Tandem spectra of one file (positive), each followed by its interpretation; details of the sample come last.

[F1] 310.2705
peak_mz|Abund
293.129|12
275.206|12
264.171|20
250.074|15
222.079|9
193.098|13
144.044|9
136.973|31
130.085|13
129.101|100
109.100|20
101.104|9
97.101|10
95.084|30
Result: Small ions: 97.101 C7H13+. It comes off at 456 s.

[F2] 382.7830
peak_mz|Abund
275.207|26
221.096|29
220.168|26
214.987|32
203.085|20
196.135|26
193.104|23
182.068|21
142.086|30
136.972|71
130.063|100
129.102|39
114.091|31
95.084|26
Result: Unknown. It comes off at 519 s.

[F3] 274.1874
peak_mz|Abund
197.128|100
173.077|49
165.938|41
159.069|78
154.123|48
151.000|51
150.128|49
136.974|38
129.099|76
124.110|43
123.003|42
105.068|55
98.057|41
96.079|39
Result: Small ions: 154.123 C9H16NO+, 150.128 C10H16N+. It comes off at 466 s.

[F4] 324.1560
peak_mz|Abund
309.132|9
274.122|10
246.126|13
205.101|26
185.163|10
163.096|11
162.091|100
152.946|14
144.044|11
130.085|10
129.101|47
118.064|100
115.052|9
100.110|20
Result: Small ions: 100.110 C6H14N+. It comes off at 452 s.

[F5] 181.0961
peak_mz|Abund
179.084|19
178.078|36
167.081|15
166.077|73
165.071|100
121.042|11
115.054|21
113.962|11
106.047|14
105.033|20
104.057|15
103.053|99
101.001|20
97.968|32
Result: Tentative composition C9H13N2O2+. This spectrum alone may not be enough to confirm it. Some main peaks are unassigned, so the spectrum may be mixed. It comes off at 482 s.

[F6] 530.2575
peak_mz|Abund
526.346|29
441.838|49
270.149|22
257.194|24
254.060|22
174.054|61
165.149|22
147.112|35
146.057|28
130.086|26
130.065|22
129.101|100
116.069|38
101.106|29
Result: Small ions: 116.069 C5H10NO2+, 101.106 C5H13N2+. It comes off at 450 s.

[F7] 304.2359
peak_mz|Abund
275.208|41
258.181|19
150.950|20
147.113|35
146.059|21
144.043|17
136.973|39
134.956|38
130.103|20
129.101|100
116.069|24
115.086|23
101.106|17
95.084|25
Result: Small ions: 115.086 C5H11N2O+, 101.106 C5H13N2+. It comes off at 461 s.

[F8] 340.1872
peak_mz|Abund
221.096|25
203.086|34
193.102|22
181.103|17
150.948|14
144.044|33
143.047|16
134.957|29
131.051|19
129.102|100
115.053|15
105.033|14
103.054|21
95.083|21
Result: Tentative composition C21H26NO3+. This scan alone may not settle the call. Some main peaks are unassigned, so the spectrum may be mixed. It comes off at 440 s.

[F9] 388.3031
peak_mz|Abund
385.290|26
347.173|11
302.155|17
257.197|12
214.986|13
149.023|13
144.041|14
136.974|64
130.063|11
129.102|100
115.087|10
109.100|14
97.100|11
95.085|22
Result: Small ions: 115.087 C5H11N2O+, 97.100 C7H13+. It comes off at 434 s.

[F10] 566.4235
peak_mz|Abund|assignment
566.428|45|C30H56N5O5+ (precursor)
453.345|14|
439.325|23|
340.260|27|C18H34N3O3+
327.244|21|
326.243|91|C17H32N3O3+
227.173|14|C12H23N2O2+
213.160|24|C11H21N2O2+
211.152|31|
210.149|100|C12H20NO2+
196.133|27|C11H18NO2+
185.164|27|C10H21N2O+
142.085|24|C7H12NO2+
129.102|14|
Result: Tentative composition C30H56N5O5+. It comes off at 496 s.

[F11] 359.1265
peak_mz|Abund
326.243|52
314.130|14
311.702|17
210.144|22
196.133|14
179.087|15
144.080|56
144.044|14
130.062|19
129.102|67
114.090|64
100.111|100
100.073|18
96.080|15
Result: Small ions: 100.111 C6H14N+. It comes off at 485 s.

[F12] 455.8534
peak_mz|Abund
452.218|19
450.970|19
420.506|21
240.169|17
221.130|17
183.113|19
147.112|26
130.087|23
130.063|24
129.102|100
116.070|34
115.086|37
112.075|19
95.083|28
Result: Small ions: 130.087 C6H12NO2+, 116.070 C5H10NO2+, 115.086 C5H11N2O+. It comes off at 435 s.

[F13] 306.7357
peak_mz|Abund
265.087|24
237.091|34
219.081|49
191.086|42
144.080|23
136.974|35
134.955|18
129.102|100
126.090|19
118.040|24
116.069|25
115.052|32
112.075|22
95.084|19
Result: Not annotated. It comes off at 443 s.

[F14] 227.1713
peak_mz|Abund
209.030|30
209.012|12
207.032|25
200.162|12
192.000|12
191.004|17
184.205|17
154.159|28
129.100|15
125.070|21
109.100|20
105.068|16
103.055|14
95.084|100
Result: Mass differences fit HCN to 200.162. Small ions: 154.159 C10H20N+. It comes off at 462 s.

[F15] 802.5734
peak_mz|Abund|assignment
665.494|4|
553.414|5|
552.411|13|
441.331|2|
440.331|11|
439.328|40|
340.260|2|
327.247|16|
326.244|100|
227.176|3|
213.160|13|C11H21N2O2+
196.133|15|C11H18NO2+
185.164|6|C10H21N2O+
142.085|5|C7H12NO2+
Result: Tentative composition C43H76N7O7+. It comes off at 454 s.

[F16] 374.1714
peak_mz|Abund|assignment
326.246|24|
196.134|31|C11H18NO2+
185.163|27|
181.102|39|C14H13+
146.057|24|
143.116|21|
131.048|53|
130.064|32|C9H8N+
129.102|100|
120.079|27|
114.091|36|C6H12NO+
103.053|40|
100.111|29|C6H14N+
95.084|31|
Result: Tentative composition C22H25NNaO3+. Another ion of the same compound would help confirm this. It comes off at 468 s.

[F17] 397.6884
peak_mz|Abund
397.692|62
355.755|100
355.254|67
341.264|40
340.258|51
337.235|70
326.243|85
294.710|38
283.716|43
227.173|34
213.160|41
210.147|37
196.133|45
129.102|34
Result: Not annotated. It comes off at 493 s.

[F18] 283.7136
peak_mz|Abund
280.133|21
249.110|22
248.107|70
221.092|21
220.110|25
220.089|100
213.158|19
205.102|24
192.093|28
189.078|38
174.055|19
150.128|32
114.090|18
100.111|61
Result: Unassigned. It comes off at 495 s.

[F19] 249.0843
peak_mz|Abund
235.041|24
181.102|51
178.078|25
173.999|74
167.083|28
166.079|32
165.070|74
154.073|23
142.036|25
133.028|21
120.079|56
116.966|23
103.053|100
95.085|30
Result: Not annotated. It comes off at 481 s.

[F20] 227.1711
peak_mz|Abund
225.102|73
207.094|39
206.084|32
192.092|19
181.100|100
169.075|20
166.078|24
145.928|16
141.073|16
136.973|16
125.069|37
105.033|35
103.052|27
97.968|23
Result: Unassigned. It comes off at 498 s.

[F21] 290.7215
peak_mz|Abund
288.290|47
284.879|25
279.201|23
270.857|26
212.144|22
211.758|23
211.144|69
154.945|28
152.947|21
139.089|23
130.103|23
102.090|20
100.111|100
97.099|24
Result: No confident match or formula. It comes off at 510 s.

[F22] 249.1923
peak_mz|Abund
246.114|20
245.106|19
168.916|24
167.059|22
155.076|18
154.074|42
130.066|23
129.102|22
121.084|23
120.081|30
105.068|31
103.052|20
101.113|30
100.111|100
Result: Small ions: 100.111 C6H14N+. It comes off at 533 s.

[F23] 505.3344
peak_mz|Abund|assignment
476.303|16|
397.761|16|
262.161|17|
261.159|95|C15H21N2O2+
246.189|16|
245.187|100|
233.166|81|C14H21N2O+
213.124|27|
142.086|12|C7H12NO2+
130.086|15|C6H12NO2+
129.102|53|
120.080|91|C8H10N+
116.069|29|C5H10NO2+
115.086|22|C5H11N2O+
Result: Ion C27H45N4O5+, likely [M+H]+ of C27H44N4O5; structure open. This scan alone may not settle the call. It comes off at 430 s.

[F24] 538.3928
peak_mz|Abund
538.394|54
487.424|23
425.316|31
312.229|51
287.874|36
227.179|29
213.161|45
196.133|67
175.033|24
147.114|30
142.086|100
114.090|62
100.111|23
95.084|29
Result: Small ions: 100.111 C6H14N+. It comes off at 504 s.

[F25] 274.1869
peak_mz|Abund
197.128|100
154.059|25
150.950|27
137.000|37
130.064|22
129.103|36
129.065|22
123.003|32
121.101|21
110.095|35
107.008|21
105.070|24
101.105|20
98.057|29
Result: Small ions: 121.101 C9H13+, 101.105 C5H13N2+. It comes off at 502 s.

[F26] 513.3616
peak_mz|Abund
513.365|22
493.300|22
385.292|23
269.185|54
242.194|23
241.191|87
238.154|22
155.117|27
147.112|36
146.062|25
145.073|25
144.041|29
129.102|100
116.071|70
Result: Small ions: 116.071 C5H10NO2+. It comes off at 457 s.

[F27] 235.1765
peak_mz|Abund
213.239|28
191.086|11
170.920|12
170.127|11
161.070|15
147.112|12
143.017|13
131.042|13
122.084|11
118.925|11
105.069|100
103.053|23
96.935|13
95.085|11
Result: Unassigned. It comes off at 510 s.

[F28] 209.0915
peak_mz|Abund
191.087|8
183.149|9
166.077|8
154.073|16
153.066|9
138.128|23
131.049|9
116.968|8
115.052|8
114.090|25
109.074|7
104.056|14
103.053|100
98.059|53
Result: Formula candidates: C10H13N2O3+ (score 0.40, explains 67%). It comes off at 483 s.

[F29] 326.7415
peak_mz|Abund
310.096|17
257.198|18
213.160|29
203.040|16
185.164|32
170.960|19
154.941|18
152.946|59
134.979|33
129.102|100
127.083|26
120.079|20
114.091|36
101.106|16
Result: Small ions: 101.106 C5H13N2+. It comes off at 487 s.

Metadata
Organism or sample type: Photorhabdus or Xenorhabdus
MS platform: impact
Preparation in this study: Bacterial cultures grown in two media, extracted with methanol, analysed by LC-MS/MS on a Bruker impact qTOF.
Extract: methanol
Material: bacterial culture extract
Method: Bruker impact qTOF LC-MS/MS
Title: PhotoXeno Thai screen
Accession: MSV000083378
